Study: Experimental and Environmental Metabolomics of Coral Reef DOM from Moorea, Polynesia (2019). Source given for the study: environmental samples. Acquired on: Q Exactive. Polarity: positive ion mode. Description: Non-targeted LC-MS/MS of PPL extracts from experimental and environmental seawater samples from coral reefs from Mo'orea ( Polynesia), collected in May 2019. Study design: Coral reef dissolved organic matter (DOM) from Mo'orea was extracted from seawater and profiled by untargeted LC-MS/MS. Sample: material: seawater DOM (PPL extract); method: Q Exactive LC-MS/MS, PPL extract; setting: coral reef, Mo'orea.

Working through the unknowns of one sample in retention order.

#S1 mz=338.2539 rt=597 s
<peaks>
320.2314 Th / 19
303.2320 Th / 20
303.1954 Th / 19
274.2250 Th / 15
262.1885 Th / 41
213.1480 Th / 19
199.1327 Th / 22
163.1120 Th / 14 C11H15O+
155.1065 Th / 12 C9H15O2+
147.1168 Th / 15 C11H15+
145.1224 Th / 67 C8H17O2+
121.1012 Th / 15 C9H13+
109.1013 Th / 16 C8H13+
107.0856 Th / 19 C8H11+
103.0753 Th / 17 C5H11O2+
103.0390 Th / 17 C4H7O3+
97.0649 Th / 13 C6H9O+
95.0855 Th / 24 C7H11+
93.0699 Th / 16 C7H9+
89.0598 Th / 100 C4H9O2+
87.0442 Th / 17 C4H7O2+
81.0700 Th / 14 C6H9+
</peaks>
C16H36NO6+; most likely C16H32O6 as [M+NH4]+. No structure assigned. (p = 0.82)

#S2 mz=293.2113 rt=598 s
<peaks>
293.2089 Th / 35 precursor
275.2002 Th / 44 C18H27O2+
275.1408 Th / 19
257.1902 Th / 38 C18H25O+
257.1326 Th / 16
251.1432 Th / 100
247.1682 Th / 18
217.1590 Th / 31 C15H21O+
203.1066 Th / 20
159.1170 Th / 16 C12H15+
149.0234 Th / 74
137.0961 Th / 21 C9H13O+
135.1168 Th / 16 C10H15+
131.0856 Th / 59 C10H11+
123.0805 Th / 19 C8H11O+
119.0856 Th / 22 C9H11+
109.1013 Th / 21 C8H13+
109.0649 Th / 16 C7H9O+
107.0856 Th / 21 C8H11+
105.0699 Th / 23 C8H9+
95.0856 Th / 23 C7H11+
81.0701 Th / 19 C6H9+
</peaks>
C18H29O3+; most likely C18H28O3 as [M+H]+. No structure assigned. (p = 0.87)

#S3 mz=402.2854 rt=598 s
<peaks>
203.0836 Th / 57
181.1225 Th / 28 C11H17O2+
171.1017 Th / 38 C9H15O3+
167.1069 Th / 71 C10H15O2+
163.0755 Th / 41 C10H11O2+
153.0911 Th / 100 C9H13O2+
151.1119 Th / 20 C10H15O+
149.0963 Th / 52 C10H13O+
149.0599 Th / 71 C9H9O2+
133.1012 Th / 20 C10H13+
131.0856 Th / 21 C10H11+
121.1012 Th / 33 C9H13+
111.0805 Th / 24 C7H11O+
109.1012 Th / 20 C8H13+
109.0649 Th / 21 C7H9O+
107.0856 Th / 66 C8H11+
105.0335 Th / 23 C7H5O+
103.0754 Th / 78 C5H11O2+
95.0856 Th / 28 C7H11+
95.0492 Th / 20 C6H7O+
93.0700 Th / 27 C7H9+
85.0650 Th / 20 C5H9O+
</peaks>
Ion formula probably C21H40NO6+. (p = 0.52)

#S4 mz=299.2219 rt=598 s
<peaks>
240.2323 Th / 7
153.0911 Th / 93 C9H13O2+
133.0649 Th / 7 C9H9O+
129.1274 Th / 16 C8H17O+
125.0962 Th / 9 C8H13O+
111.1169 Th / 19 C8H15+
111.0805 Th / 8 C7H11O+
107.0856 Th / 10 C8H11+
100.0757 Th / 8
99.0917 Th / 16
97.0648 Th / 7 C6H9O+
95.0492 Th / 100 C6H7O+
93.0699 Th / 14 C7H9+
</peaks>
C17H31O4+; most likely C17H30O4 as [M+H]+. No structure assigned. (p = 0.70)

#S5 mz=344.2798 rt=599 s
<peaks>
327.1977 Th / 100
173.1174 Th / 39 C9H17O3+
172.1330 Th / 51 C9H18NO2+
165.0913 Th / 36 C10H13O2+
155.1067 Th / 53 C9H15O2+
153.0912 Th / 81 C9H13O2+
151.0756 Th / 37 C9H11O2+
149.0599 Th / 33 C9H9O2+
141.0910 Th / 86 C8H13O2+
137.0961 Th / 46 C9H13O+
123.1172 Th / 27 C9H15+
123.0806 Th / 62 C8H11O+
121.1012 Th / 33 C9H13+
111.0804 Th / 27 C7H11O+
109.1013 Th / 71 C8H13+
107.0856 Th / 63 C8H11+
99.0917 Th / 39
95.0857 Th / 66 C7H11+
95.0493 Th / 88 C6H7O+
93.0700 Th / 48 C7H9+
85.0650 Th / 48 C5H9O+
81.0701 Th / 59 C6H9+
</peaks>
Ion formula probably C19H38NO4+. Another ion of the same compound would help confirm this. (p = 0.72)

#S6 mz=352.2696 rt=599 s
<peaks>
335.2221 Th / 12
317.2113 Th / 8
299.2009 Th / 6
257.1904 Th / 6
256.1910 Th / 7 C14H26NO3+
239.1643 Th / 100 C14H23O3+
224.1647 Th / 16
215.1797 Th / 4
207.1381 Th / 44
189.1275 Th / 18 C13H17O+
179.1432 Th / 8 C12H19O+
171.1169 Th / 6 C13H15+
161.1325 Th / 7 C12H17+
147.1169 Th / 14 C11H15+
147.0806 Th / 6 C10H11O+
127.0755 Th / 7 C7H11O2+
119.0857 Th / 5 C9H11+
105.0700 Th / 5 C8H9+
95.0856 Th / 14 C7H11+
93.0700 Th / 4 C7H9+
85.0650 Th / 7 C5H9O+
81.0701 Th / 8 C6H9+
</peaks>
Ion formula probably C17H38NO6+. Another ion of the same compound would help confirm this. (p = 0.72)

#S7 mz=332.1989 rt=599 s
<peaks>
172.1333 Th / 20 C9H18NO2+
149.0599 Th / 100 C9H9O2+
140.1071 Th / 10 C8H14NO+
119.0856 Th / 10 C9H11+
105.0336 Th / 11 C7H5O+
95.0856 Th / 5 C7H11+
</peaks>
Ion formula probably C18H31KNO2+. Another ion of the same compound would help confirm this. (p = 0.65)

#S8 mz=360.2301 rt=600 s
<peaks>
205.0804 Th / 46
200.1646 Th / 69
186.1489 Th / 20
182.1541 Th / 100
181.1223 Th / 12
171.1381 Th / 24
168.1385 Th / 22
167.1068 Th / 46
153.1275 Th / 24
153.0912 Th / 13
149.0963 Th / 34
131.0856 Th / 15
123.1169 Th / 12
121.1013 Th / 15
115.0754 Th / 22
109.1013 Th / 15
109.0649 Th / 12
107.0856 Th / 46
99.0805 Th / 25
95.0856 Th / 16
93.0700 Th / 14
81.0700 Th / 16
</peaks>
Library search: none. Tentative formulas, best first: C18H35NO4P+ (score 0.09, explains 93%). By mass alone: 171.1381 C10H19O2+, 168.1385 C10H18NO+, 167.1068 C10H15O2+, 153.1275 C10H17O+, 153.0912 C9H13O2+, 149.0963 C10H13O+, 131.0856 C10H11+, 123.1169 C9H15+, 121.1013 C9H13+, 115.0754 C6H11O2+, 109.1013 C8H13+, 109.0649 C7H9O+, 107.0856 C8H11+, 99.0805 C6H11O+, 95.0856 C7H11+, 93.0700 C7H9+, 81.0700 C6H9+.

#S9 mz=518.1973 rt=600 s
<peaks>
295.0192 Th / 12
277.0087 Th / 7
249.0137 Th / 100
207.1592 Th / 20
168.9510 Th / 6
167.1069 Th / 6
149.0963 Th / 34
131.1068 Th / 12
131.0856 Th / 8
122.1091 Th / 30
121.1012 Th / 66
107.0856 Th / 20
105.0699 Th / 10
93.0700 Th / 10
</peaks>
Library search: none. Tentative formulas, best first: C23H37NO8PS+ (score 0.10, explains 95%). By mass alone: 167.1069 C10H15O2+, 149.0963 C10H13O+, 131.1068 C7H15O2+, 131.0856 C10H11+, 121.1012 C9H13+, 107.0856 C8H11+, 105.0699 C8H9+, 93.0700 C7H9+.

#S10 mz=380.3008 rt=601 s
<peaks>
201.0678 Th / 48
191.1068 Th / 16 C12H15O2+
173.1537 Th / 80 C10H21O2+
171.1380 Th / 51 C10H19O2+
165.0912 Th / 55 C10H13O2+
163.1330 Th / 59 C8H19O3+
147.0804 Th / 18 C10H11O+
145.1224 Th / 24 C8H17O2+
137.0962 Th / 19 C9H13O+
123.0806 Th / 27 C8H11O+
117.0911 Th / 20 C6H13O2+
115.1118 Th / 43 C7H15O+
115.0755 Th / 42 C6H11O2+
107.0856 Th / 26 C8H11+
107.0704 Th / 20 C4H11O3+
105.0700 Th / 25 C8H9+
97.0649 Th / 19 C6H9O+
95.0856 Th / 31 C7H11+
93.0700 Th / 20 C7H9+
89.0598 Th / 50 C4H9O2+
85.0649 Th / 21 C5H9O+
83.0493 Th / 100 C5H7O+
</peaks>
C19H42NO6+; most likely C19H38O6 as [M+NH4]+. No structure assigned. A better scan would help confirm this. (p = 0.88)

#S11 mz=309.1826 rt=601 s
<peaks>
197.0574 Th / 27 C6H14O5P+
139.0155 Th / 100 C3H8O4P+
98.9842 Th / 19 H4O4P+
</peaks>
Ion formula probably C14H30O5P+. (p = 0.59)

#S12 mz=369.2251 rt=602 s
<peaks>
369.2253 Th / 68 precursor
337.1988 Th / 100 C17H30NaO5+
333.2052 Th / 4
257.1150 Th / 16
173.1351 Th / 5
172.1336 Th / 7
155.1262 Th / 7
154.1228 Th / 12
145.1224 Th / 17 C8H17O2+
112.9997 Th / 7
109.1013 Th / 5 C8H13+
107.0855 Th / 5 C8H11+
95.0856 Th / 7 C7H11+
89.0598 Th / 38 C4H9O2+
81.0692 Th / 5 C6H9+
</peaks>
C18H34NaO6+; most likely C18H34O6 as [M+Na]+. No structure assigned. (p = 0.71)

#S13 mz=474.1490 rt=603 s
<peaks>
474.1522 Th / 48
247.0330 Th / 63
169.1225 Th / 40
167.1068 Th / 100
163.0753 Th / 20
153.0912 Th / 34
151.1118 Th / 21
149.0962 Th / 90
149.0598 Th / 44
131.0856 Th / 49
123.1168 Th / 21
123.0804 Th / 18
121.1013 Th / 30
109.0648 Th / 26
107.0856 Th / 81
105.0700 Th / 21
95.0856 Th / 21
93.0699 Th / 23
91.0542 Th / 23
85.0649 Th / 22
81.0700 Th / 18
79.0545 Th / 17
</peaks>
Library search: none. Tentative formulas, best first: C34H20NO2+ (score 0.71, explains 93%). By mass alone: 169.1225 C10H17O2+, 167.1068 C10H15O2+, 153.0912 C9H13O2+, 151.1118 C10H15O+, 149.0962 C10H13O+, 131.0856 C10H11+, 123.1168 C9H15+, 123.0804 C8H11O+, 121.1013 C9H13+, 109.0648 C7H9O+, 107.0856 C8H11+, 105.0700 C8H9+, 95.0856 C7H11+, 93.0699 C7H9+, 91.0542 C7H7+, 85.0649 C5H9O+, 81.0700 C6H9+, 79.0545 C6H7+. Commonly read as 91.0542 (benzyl or tropylium), though other structures fit.

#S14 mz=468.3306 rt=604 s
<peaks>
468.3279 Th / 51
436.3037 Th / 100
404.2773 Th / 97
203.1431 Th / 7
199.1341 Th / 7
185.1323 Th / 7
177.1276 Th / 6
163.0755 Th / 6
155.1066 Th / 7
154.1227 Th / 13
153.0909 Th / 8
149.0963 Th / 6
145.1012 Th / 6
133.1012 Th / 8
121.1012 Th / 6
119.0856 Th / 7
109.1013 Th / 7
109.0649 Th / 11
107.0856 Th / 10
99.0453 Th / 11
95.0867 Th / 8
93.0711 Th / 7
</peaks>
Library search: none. No formula scored well. Mass differences fit CH4O to 436.3037. By mass alone: 155.1066 C9H15O2+, 154.1227 C9H16NO+, 149.0963 C10H13O+, 145.1012 C11H13+, 133.1012 C10H13+, 121.1012 C9H13+, 119.0856 C9H11+, 109.1013 C8H13+, 109.0649 C7H9O+, 107.0856 C8H11+.

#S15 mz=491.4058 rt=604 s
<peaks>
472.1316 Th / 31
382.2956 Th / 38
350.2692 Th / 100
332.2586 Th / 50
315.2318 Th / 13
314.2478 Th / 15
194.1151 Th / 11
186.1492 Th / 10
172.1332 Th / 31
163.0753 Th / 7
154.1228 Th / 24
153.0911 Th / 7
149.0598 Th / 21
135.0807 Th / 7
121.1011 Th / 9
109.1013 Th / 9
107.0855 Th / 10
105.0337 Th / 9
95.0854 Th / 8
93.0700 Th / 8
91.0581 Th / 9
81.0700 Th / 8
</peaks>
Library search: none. No formula scored well. By mass alone: 172.1332 C9H18NO2+, 154.1228 C9H16NO+, 153.0911 C9H13O2+, 135.0807 C9H11O+, 121.1011 C9H13+, 109.1013 C8H13+, 107.0855 C8H11+, 95.0854 C7H11+, 93.0700 C7H9+, 81.0700 C6H9+.

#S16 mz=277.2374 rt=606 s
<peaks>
203.0889 Th / 8
189.0733 Th / 10
175.0577 Th / 5
151.0965 Th / 33 C6H15O4+ (*OCCOCCOCCO)
133.0859 Th / 20
121.1012 Th / 5 C9H13+
107.0855 Th / 5 C8H11+
107.0703 Th / 5 C4H11O3+ (*OCCOCCO)
105.0699 Th / 4 C8H9+
89.0598 Th / 100
85.1013 Th / 20 C6H13+ (*CCCCCC)
</peaks>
Likely 2-[2-(2-nonoxyethoxy)ethoxy]ethanol, CCCCCCCCCOCCOCCOCCO (C15H32O4, [M+H]+). (p = 0.71).
Chance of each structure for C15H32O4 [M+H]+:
- 2-[2-(2-nonoxyethoxy)ethoxy]ethanol, CCCCCCCCCOCCOCCOCCO 71%
- 2-[2-[2-(2-methyloctoxy)ethoxy]ethoxy]ethanol, CCCCCCC(C)COCCOCCOCCO 3%
- not listed 26%

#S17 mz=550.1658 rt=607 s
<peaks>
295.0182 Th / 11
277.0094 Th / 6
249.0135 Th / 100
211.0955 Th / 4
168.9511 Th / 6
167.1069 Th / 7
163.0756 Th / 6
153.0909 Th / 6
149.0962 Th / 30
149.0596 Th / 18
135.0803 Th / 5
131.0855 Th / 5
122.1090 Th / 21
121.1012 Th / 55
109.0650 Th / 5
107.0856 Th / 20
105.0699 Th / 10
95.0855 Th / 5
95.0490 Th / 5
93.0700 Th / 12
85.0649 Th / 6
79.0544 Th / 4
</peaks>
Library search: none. Tentative formulas, best first: C28H33KNO6S+ (score 0.10, explains 100%). By mass alone: 167.1069 C10H15O2+, 149.0962 C10H13O+, 135.0803 C9H11O+, 121.1012 C9H13+, 109.0650 C7H9O+, 107.0856 C8H11+, 105.0699 C8H9+, 95.0855 C7H11+, 93.0700 C7H9+, 85.0649 C5H9O+.

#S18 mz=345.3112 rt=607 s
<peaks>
327.1931 Th / 43
300.2529 Th / 49 C17H34NO3+
264.2040 Th / 85
246.1937 Th / 38
174.1490 Th / 44 C9H20NO2+
173.1174 Th / 53 C9H17O3+
172.1334 Th / 63 C9H18NO2+
156.1382 Th / 89 C9H18NO+
155.1068 Th / 50 C9H15O2+
139.1118 Th / 42 C9H15O+
137.0962 Th / 41 C9H13O+
129.0549 Th / 43 C6H9O3+
121.1013 Th / 64 C9H13+
119.0854 Th / 40 C9H11+
111.0440 Th / 40 C6H7O2+
109.1013 Th / 90 C8H13+
107.0855 Th / 62 C8H11+
101.0599 Th / 68 C5H9O2+
99.0804 Th / 38 C6H11O+
95.0856 Th / 100 C7H11+
93.0699 Th / 56 C7H9+
81.0701 Th / 69 C6H9+
</peaks>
Ion formula probably C19H41N2O3+. Another ion of the same compound would help confirm this. (p = 0.77)

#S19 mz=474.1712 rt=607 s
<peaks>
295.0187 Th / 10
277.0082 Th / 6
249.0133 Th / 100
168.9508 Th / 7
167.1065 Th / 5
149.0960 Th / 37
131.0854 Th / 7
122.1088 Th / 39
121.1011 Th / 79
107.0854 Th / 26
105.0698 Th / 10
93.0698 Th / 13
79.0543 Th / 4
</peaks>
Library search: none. No formula scored well. By mass alone: 149.0960 C10H13O+, 131.0854 C10H11+, 121.1011 C9H13+, 107.0854 C8H11+, 105.0698 C8H9+, 93.0698 C7H9+.

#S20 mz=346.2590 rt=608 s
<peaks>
329.2149 Th / 8
173.1175 Th / 5 C9H17O3+
171.1380 Th / 5 C10H19O2+
157.1224 Th / 6 C9H17O2+
155.1067 Th / 4 C9H15O2+
143.1068 Th / 100 C8H15O2+
125.0962 Th / 32 C8H13O+
121.1013 Th / 6 C9H13+
109.1012 Th / 6 C8H13+
107.0856 Th / 20 C8H11+
97.1012 Th / 9 C7H13+
95.0856 Th / 7 C7H11+
85.0649 Th / 7 C5H9O+
81.0700 Th / 6 C6H9+
</peaks>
C18H36NO5+; most likely C18H32O5 as [M+NH4]+. No structure assigned. (p = 0.80)

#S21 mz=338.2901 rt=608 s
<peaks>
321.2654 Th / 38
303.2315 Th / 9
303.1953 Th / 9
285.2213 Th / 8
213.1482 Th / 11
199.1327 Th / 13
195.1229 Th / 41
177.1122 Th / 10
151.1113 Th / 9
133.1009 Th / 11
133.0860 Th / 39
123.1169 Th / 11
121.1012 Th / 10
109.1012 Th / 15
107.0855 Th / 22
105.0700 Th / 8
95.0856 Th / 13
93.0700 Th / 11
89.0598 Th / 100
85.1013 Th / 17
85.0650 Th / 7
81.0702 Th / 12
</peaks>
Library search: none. No formula scored well. By mass alone: 133.1009 C10H13+, 133.0860 C6H13O3+, 123.1169 C9H15+, 121.1012 C9H13+, 109.1012 C8H13+, 107.0855 C8H11+, 105.0700 C8H9+, 95.0856 C7H11+, 93.0700 C7H9+, 89.0598 C4H9O2+, 85.1013 C6H13+, 85.0650 C5H9O+, 81.0702 C6H9+. Commonly read as 133.0860 (polyethylene glycol unit), 89.0598 (polyethylene glycol unit), though other structures fit.

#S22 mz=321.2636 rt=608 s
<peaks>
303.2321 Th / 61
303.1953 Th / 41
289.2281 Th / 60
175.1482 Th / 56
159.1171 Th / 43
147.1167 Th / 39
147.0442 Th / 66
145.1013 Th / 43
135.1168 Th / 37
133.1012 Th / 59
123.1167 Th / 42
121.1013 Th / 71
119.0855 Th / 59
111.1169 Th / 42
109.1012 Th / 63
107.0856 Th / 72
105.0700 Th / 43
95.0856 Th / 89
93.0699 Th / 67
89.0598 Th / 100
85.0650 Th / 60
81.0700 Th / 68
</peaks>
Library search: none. Tentative formulas, best first: C17H37O5+ (score 0.63, explains 86%). If right, neutral C17H36O5, [M+H]+. If C17H37O5+: assigned ions: 175.1482 C13H19+, 159.1171 C12H15+, 147.1167 C11H15+, 145.1013 C11H13+, 135.1168 C10H15+, 133.1012 C10H13+, 123.1167 C9H15+, 121.1013 C9H13+, 119.0855 C9H11+, 111.1169 C8H15+, 109.1012 C8H13+, 107.0856 C8H11+, 105.0700 C8H9+, 95.0856 C7H11+, 93.0699 C7H9+, 85.0650 C5H9O+, 81.0700 C6H9+.
